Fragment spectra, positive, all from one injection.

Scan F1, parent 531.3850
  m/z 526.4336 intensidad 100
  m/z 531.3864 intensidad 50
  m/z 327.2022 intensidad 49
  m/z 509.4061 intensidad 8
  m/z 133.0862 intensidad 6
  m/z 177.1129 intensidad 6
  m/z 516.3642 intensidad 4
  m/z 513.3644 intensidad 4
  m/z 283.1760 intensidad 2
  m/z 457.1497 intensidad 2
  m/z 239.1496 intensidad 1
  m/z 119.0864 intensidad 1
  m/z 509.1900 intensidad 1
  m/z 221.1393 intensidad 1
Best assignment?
Ion formula C27H56NaO8+; adduct and structure open. Another ion of the same compound would help confirm this. Much of the strong signal is not assigned to this ion. Retention 1.9 min.

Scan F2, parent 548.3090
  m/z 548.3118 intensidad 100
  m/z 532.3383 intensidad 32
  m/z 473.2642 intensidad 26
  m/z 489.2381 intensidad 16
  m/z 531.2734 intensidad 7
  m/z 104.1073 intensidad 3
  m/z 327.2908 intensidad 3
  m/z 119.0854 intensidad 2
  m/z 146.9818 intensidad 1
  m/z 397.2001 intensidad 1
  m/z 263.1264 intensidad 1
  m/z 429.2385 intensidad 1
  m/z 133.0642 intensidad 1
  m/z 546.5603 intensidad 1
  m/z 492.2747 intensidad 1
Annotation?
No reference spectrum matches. No formula scored well. Fragments with one fitting formula: 119.0854 C9H11+, 104.1073 C5H14NO+. Retention 1.9 min.

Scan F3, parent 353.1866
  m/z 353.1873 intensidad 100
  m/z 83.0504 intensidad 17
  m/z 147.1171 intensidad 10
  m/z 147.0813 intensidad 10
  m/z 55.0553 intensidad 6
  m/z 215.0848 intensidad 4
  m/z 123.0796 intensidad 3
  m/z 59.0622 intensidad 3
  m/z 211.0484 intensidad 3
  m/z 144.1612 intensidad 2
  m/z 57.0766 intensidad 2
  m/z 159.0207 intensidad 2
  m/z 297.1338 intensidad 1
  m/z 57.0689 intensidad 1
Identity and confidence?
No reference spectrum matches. No formula scored well. Fragments with one fitting formula: 147.1171 C11H15+, 55.0553 C4H7+. Retention 2.1 min.

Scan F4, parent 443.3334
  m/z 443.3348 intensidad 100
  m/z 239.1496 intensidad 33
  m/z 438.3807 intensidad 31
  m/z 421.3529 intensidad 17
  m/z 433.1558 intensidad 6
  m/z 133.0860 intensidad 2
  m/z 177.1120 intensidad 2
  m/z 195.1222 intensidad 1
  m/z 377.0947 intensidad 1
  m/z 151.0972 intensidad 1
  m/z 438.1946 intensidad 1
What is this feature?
Ion formula C23H48NaO6+; adduct and structure open. Another ion of the same compound would help confirm this. Retention 2.1 min.

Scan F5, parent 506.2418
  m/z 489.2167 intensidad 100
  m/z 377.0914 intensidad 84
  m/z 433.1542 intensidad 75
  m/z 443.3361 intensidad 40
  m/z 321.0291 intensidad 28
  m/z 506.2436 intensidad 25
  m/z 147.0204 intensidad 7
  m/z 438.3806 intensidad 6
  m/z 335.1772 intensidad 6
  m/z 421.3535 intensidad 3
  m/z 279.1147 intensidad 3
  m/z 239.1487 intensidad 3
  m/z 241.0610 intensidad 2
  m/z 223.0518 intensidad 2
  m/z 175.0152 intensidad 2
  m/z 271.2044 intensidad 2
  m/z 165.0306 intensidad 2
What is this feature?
C23H42NO7P2+; most likely C23H38O7P2 as [M+NH4]+. No structure assigned. (p = 0.80). Retention 2.1 min.
Peaks: 506.2436 precursor | 489.2167 C23H39O7P2+ loss of NH3 | 433.1542 C19H31O7P2+ loss of C4H11N | 377.0914 C15H23O7P2+ loss of C8H19N | 321.0291 C11H15O7P2+ loss of C12H27N | 147.0204 C5H8O3P+
Chance of each structure for C23H38O7P2 [M+NH4]+: CC(C)(C)c1cc(C(C)(C)C)c(OP2OCC3(CO2)COP(=O)(O)OC3)c(C(C)(C)C)c1 (in silico), p=0.18 | other, p=0.82

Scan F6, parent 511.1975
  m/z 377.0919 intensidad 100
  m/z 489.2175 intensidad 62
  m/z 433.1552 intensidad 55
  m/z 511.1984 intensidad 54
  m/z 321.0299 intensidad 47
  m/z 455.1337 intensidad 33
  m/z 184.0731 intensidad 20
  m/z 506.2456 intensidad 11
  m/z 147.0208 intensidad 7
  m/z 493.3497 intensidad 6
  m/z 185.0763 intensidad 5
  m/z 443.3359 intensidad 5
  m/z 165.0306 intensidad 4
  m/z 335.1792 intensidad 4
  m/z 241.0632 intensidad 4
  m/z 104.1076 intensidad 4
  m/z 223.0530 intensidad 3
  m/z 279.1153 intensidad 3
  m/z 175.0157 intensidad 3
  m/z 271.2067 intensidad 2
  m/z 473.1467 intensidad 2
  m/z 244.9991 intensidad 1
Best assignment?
C23H38NaO7P2+; most likely C23H38O7P2 as [M+Na]+. No structure assigned. Another ion of the same compound would help confirm this. (p = 0.75). Retention 2.1 min.
Peaks: 511.1984 precursor | 455.1337 C19H30NaO7P2+ loss of C4H8 | 433.1552 C19H31O7P2+ loss of C4H7Na | 377.0919 C15H23O7P2+ loss of C8H15Na | 321.0299 C11H15O7P2+ loss of C12H23Na | 184.0731 C9H12O4+•

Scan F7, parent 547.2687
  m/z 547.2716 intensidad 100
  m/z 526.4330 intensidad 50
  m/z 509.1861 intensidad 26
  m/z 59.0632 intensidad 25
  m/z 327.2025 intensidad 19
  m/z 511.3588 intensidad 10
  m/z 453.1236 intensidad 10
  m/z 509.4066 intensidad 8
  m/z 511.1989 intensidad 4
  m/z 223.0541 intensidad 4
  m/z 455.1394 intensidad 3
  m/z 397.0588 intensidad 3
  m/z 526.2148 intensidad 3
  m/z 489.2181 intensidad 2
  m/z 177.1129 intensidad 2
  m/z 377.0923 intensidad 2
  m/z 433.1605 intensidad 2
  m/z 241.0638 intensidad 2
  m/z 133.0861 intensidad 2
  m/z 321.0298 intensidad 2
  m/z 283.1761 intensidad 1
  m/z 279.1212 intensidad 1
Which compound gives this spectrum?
Best ion formula, uncertain: C25H45N2O7P2+. Another ion of the same compound would help confirm this. Much of the strong signal is not assigned to this ion. Retention 2.1 min.

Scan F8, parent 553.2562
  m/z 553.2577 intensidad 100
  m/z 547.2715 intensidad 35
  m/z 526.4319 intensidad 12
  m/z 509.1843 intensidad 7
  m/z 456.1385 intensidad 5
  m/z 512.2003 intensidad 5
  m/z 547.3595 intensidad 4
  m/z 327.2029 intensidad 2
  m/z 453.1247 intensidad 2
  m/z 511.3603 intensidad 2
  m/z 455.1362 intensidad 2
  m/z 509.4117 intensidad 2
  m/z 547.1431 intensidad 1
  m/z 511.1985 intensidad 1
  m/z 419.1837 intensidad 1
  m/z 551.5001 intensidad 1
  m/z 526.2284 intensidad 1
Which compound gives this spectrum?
Best ion formula, uncertain: C33H38NaO6+. Another ion of the same compound would help confirm this. Retention 2.1 min.

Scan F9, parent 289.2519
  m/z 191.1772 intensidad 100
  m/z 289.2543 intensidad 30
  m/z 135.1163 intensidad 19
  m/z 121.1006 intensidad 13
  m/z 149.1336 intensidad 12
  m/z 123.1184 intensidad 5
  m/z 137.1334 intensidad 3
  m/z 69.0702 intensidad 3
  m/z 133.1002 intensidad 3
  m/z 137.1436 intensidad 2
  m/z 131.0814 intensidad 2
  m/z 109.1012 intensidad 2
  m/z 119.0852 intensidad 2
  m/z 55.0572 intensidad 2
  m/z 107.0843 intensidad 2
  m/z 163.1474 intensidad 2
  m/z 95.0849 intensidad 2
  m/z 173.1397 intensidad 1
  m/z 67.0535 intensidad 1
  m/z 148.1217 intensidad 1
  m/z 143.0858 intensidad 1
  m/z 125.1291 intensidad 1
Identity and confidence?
Ion formula C20H33O+; adduct and structure open. Much of the strong signal is not assigned to this ion. Retention 2.1 min.

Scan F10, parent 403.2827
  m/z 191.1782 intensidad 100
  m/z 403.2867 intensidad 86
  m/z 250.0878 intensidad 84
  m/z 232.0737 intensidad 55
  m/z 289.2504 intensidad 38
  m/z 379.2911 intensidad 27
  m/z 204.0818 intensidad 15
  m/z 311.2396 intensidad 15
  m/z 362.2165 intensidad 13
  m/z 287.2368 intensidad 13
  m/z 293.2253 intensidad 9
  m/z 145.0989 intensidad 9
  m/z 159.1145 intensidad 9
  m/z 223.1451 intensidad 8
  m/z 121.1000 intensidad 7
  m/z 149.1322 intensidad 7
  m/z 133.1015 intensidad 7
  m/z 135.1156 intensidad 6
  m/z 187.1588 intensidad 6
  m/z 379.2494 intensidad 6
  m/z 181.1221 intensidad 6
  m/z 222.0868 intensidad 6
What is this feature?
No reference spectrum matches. No formula scored well. Fragments with one fitting formula: 149.1322 C11H17+, 133.1015 C10H13+. Retention 2.1 min.

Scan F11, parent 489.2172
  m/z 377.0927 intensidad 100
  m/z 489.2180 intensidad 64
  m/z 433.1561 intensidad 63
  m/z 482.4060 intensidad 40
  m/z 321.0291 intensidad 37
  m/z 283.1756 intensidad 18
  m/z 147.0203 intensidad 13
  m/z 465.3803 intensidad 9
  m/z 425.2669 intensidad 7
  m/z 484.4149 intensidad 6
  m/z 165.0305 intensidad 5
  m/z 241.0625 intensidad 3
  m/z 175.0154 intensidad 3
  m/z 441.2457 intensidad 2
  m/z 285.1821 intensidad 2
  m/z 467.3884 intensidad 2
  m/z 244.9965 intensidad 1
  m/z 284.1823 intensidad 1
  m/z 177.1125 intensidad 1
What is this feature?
Best ion formula, uncertain: C23H39O7P2+. Another ion of the same compound would help confirm this. (p = 0.78). Retention 2.1 min.
Peaks: 489.2180 precursor | 433.1561 C19H31O7P2+ loss of C4H8 | 377.0927 C15H23O7P2+ loss of C8H16 | 321.0291 C11H15O7P2+ loss of C12H24 | 165.0305 C5H10O4P+ | 147.0203 C5H8O3P+

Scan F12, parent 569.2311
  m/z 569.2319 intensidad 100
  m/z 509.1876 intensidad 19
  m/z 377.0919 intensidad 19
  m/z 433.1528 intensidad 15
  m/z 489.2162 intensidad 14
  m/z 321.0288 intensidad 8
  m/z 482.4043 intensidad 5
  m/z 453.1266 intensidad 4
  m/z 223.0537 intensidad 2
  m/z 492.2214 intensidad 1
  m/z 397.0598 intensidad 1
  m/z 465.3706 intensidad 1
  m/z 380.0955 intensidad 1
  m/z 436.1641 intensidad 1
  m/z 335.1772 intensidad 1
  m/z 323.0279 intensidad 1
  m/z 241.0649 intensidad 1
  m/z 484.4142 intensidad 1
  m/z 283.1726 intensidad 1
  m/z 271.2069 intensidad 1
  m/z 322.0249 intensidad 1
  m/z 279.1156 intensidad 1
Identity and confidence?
Best ion formula, uncertain: C33H38KO6+. Another ion of the same compound would help confirm this. Retention 2.1 min.

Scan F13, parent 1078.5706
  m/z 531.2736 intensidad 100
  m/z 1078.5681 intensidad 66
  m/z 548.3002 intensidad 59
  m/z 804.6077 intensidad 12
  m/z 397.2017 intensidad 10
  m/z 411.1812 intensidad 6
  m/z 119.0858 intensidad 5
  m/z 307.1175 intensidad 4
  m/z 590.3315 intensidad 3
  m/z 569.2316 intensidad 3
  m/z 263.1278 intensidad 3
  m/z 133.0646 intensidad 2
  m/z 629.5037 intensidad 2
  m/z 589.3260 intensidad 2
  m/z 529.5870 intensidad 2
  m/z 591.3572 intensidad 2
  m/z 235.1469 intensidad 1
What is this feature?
Best ion formula, uncertain: C66H80NO12+. Another ion of the same compound would help confirm this. Much of the strong signal is not assigned to this ion. Retention 2.1 min.

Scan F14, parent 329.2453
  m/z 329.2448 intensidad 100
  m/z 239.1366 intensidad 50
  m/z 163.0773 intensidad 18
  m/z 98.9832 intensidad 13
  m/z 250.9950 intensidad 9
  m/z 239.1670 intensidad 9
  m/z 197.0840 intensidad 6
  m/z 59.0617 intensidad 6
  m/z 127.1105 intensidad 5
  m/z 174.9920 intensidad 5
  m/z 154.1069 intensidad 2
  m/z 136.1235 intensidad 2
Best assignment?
Best ion formula, uncertain: C20H34NaO2+. Another ion of the same compound would help confirm this. Retention 2.1 min.

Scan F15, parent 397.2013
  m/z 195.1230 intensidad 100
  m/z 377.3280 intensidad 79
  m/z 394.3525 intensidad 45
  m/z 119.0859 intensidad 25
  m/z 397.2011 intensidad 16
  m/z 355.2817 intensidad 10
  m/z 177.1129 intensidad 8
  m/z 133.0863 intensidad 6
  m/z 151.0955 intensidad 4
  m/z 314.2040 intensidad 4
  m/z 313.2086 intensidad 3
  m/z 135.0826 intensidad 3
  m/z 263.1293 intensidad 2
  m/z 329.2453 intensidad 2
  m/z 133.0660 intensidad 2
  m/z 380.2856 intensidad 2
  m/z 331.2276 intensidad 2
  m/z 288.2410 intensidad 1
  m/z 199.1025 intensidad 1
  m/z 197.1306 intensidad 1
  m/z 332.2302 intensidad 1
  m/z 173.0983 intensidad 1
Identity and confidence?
Best ion formula, uncertain: C24H29O5+. This spectrum alone may not be enough to confirm it. (p = 0.60). Retention 2.2 min.
Peaks: 397.2011 precursor | 195.1230 C8H19O5+ | 151.0955 C6H15O4+ | 119.0859 C9H11+

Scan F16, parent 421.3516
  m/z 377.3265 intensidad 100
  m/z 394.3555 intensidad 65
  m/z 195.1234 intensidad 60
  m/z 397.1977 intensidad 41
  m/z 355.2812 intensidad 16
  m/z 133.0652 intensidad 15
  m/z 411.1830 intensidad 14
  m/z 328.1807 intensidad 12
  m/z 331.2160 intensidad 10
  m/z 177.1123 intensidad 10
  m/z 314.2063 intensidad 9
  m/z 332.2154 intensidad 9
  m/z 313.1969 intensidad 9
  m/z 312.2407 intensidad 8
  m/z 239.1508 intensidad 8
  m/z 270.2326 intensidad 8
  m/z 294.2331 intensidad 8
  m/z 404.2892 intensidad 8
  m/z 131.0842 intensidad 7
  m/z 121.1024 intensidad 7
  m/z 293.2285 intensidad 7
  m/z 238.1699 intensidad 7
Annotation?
C23H49O6+; most likely C23H48O6 as [M+H]+. No structure assigned. A better scan would help confirm this. (p = 0.79). Retention 2.2 min.
Peaks: 377.3265 C21H45O5+ loss of C2H4O | 195.1234 C8H19O5+ | 133.0652 C9H9O+
Chance of each structure for C23H48O6 [M+H]+: 2-[2-[2-[2-(2-tridecoxyethoxy)ethoxy]ethoxy]ethoxy]ethanol, CCCCCCCCCCCCCOCCOCCOCCOCCOCCO, p=0.36 | CC(C)CCCCCCCCCCOCCOCCOCCOCCOCCO, p=0.04 | other, p=0.60

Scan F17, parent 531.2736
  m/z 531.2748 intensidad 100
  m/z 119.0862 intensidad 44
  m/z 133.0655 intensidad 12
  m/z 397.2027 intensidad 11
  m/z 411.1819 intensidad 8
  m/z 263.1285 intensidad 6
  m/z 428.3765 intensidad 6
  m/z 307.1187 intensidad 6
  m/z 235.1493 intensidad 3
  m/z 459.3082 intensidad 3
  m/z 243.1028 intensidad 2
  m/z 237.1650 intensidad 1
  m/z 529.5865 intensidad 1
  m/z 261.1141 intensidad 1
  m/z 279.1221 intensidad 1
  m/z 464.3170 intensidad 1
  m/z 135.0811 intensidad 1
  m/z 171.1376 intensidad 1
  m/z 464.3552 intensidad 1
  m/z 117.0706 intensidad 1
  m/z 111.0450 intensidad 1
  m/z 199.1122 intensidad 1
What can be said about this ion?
Best ion formula, uncertain: C33H39O6+. Another ion of the same compound would help confirm this. (p = 0.88). Retention 2.2 min.
Peaks: 531.2748 precursor | 411.1819 C24H27O6+ loss of C9H12 | 397.2027 C24H29O5+ loss of C9H10O | 307.1187 C16H19O6+ | 263.1285 C15H19O4+ | 243.1028 C15H15O3+ | 235.1493 C18H19+ | 133.0655 C9H9O+ | 119.0862 C9H11+

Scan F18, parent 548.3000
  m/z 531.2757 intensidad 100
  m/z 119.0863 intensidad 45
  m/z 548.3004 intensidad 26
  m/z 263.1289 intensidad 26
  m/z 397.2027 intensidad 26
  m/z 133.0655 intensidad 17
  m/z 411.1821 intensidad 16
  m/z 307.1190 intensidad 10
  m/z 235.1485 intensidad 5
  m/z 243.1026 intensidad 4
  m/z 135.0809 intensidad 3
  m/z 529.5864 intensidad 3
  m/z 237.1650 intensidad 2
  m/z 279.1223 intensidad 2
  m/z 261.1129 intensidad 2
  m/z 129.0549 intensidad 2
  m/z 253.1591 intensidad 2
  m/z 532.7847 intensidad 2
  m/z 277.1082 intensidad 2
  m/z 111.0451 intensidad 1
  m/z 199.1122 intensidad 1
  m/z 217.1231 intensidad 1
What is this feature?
C33H42NO6+; most likely C33H38O6 as [M+NH4]+. No structure assigned. (p = 0.90). Retention 2.2 min.
Peaks: 548.3004 precursor | 531.2757 C33H39O6+ loss of NH3 | 411.1821 C24H27O6+ loss of C9H15N | 397.2027 C24H29O5+ loss of C9H13NO | 307.1190 C16H19O6+ | 263.1289 C15H19O4+ | 235.1485 C18H19+ | 133.0655 C9H9O+ | 119.0863 C9H11+

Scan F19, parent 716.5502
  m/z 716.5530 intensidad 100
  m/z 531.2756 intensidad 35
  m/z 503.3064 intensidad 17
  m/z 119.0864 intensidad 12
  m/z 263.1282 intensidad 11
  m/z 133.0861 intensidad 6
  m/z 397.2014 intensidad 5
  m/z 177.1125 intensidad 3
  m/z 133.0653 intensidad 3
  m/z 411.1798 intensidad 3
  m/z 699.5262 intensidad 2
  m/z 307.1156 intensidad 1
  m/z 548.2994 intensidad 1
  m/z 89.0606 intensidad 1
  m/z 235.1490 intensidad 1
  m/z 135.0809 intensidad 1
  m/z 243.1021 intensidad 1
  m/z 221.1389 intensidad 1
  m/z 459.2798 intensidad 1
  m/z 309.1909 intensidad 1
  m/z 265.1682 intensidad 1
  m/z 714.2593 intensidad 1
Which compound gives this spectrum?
C36H78NO12+; most likely C36H74O12 as [M+NH4]+. No structure assigned. (p = 0.75). Retention 2.2 min.
Peaks: 716.5530 precursor | 699.5262 C36H75O12+ loss of NH3 | 503.3064 C22H47O12+ | 263.1282 C15H19O4+ | 177.1125 C8H17O4+ | 133.0861 C6H13O3+ | 133.0653 C9H9O+ | 119.0864 C9H11+
Chance of each structure for C36H74O12 [M+NH4]+: CCCCCCCCCCCCCCOCCOCCOCCOCCOCCOCCOCCOCCOCCOCCOCCO, p=0.33 | CCCCCCCCCCCCC(C)OCCOCCOCCOCCOCCOCCOCCOCCOCCOCCOCCO (in silico), p=0.03 | other, p=0.64

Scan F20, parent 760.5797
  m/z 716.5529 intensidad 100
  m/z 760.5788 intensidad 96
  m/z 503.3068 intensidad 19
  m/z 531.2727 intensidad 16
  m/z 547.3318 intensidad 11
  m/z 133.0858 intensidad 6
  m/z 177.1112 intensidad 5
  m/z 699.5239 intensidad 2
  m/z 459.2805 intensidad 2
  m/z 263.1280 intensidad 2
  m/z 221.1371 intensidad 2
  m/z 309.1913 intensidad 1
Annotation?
Best ion formula, uncertain: C38H82NO13+. A better scan would help confirm this. Retention 2.2 min.

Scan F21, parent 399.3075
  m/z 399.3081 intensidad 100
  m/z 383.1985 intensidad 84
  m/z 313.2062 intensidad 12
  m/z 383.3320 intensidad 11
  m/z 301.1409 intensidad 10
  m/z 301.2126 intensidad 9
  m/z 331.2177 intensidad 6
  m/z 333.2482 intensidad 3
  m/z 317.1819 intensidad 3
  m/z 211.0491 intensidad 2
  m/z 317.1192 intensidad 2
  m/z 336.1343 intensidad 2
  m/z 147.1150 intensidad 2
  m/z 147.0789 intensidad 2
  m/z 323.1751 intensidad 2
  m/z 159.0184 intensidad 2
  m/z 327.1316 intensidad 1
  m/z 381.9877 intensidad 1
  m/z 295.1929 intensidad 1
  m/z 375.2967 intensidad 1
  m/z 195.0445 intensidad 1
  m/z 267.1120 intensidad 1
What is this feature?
Best ion formula, uncertain: C21H44NaO5+. A better scan would help confirm this. Much of the strong signal is not assigned to this ion. Retention 2.3 min.

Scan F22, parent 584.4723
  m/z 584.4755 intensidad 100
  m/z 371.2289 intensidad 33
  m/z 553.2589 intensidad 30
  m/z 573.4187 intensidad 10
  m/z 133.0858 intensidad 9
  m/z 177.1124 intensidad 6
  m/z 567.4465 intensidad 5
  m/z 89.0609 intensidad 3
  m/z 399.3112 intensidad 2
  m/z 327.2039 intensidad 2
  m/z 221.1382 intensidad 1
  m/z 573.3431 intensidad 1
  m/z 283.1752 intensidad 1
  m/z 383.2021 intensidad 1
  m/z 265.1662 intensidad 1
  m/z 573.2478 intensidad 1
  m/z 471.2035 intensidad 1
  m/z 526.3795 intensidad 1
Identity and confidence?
C30H66NO9+; most likely C30H62O9 as [M+NH4]+. No structure assigned. (p = 0.76). Retention 2.3 min.
Peaks: 584.4755 precursor | 567.4465 C30H63O9+ loss of NH3 | 371.2289 C16H35O9+ | 327.2039 C14H31O8+ | 221.1382 C10H21O5+ | 177.1124 C8H17O4+ | 133.0858 C6H13O3+
Chance of each structure for C30H62O9 [M+NH4]+: CCCCCCCCCCCCCCOCCOCCOCCOCCOCCOCCOCCOCCO, p=0.43 | CCCCCCCCCCCCC(C)OCCOCCOCCOCCOCCOCCOCCOCCO (in silico), p=0.05 | other, p=0.52

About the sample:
Organism: Mus musculus
Run details: genotype: Abca1/Abcg1 double knockout, rod specific; time: 1 year old; material: retinal tissue
Data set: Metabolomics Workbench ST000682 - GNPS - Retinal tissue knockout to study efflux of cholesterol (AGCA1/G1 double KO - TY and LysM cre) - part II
